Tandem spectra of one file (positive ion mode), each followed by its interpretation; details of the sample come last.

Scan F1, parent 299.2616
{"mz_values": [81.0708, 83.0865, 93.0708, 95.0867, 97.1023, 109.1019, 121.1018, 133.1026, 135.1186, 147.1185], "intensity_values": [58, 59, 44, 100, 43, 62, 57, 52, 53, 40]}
No annotation. It comes off at 6.9 min.

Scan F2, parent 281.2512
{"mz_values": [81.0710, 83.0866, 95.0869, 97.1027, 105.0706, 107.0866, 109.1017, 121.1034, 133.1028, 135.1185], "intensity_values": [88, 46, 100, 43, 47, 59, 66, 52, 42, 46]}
Unknown. It comes off at 6.9 min.

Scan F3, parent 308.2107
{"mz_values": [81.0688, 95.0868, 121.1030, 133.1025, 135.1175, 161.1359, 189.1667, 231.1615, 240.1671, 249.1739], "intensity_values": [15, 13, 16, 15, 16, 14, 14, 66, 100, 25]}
No annotation. It comes off at 7.5 min.

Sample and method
Organism: Mus musculus
Mass spectrometer: maXis
Preparation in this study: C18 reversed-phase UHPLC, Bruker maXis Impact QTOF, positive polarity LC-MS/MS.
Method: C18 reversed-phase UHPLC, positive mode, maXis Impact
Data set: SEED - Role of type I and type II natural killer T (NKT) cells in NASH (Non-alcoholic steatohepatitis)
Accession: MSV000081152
